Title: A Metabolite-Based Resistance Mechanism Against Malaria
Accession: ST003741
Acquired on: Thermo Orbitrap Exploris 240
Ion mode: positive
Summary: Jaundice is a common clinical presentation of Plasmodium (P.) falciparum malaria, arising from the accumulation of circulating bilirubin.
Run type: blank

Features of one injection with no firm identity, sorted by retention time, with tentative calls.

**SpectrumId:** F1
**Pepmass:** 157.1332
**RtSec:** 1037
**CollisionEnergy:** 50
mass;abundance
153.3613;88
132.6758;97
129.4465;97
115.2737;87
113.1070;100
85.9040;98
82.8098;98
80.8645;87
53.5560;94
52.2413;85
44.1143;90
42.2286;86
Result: Composition C8H17N2O+; not identified further. This scan alone may not settle the call. Much of the strong signal is not assigned to this ion.

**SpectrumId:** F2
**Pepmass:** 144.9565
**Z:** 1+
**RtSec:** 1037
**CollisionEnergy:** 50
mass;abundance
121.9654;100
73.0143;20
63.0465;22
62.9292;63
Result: Reads as inorganic or metal-containing ion. (p = 0.80)

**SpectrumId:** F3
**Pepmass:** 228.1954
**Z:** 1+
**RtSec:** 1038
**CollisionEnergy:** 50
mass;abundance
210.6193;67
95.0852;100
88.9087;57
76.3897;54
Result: Composition C13H26NO2+; not identified further. This scan alone may not settle the call.

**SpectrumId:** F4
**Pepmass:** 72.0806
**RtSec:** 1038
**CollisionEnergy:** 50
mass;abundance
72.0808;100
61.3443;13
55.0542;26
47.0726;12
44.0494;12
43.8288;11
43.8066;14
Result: Ion C4H10N+, likely [M+H]+ of C4H9N; structure open.

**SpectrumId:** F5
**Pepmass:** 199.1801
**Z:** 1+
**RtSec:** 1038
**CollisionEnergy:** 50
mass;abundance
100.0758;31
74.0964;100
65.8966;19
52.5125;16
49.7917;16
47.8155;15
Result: Ion C11H23N2O+, likely [M+H]+ of C11H22N2O; structure open. Class: Organic carbonic acids and derivatives. (p = 0.89).
Chance of each structure for C11H22N2O [M+H]+: 3-cyclohexyl-1,1-diethylurea, CCN(CC)C(=O)NC1CCCCC1, p=34%; other, p=66%
Annotated peaks: 74.0964 C4H12N+ loss of C7H11NO; 100.0758 C5H10NO+ loss of C6H13N

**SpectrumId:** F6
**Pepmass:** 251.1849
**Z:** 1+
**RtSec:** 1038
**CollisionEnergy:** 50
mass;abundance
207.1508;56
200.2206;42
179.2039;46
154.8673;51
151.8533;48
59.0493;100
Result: Tentative composition C12H27O5+. This scan alone may not settle the call. Much of the strong signal is not assigned to this ion.

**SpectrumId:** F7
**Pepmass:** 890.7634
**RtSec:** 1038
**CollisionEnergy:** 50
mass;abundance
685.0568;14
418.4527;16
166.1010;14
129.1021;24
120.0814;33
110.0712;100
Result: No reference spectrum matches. No formula scored well. The spectrum may be mixed.

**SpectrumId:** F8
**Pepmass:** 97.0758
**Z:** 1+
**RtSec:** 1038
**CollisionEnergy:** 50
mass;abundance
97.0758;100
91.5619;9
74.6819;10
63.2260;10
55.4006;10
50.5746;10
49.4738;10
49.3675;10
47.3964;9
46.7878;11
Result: Composition C5H9N2+; not identified further. This scan alone may not settle the call.
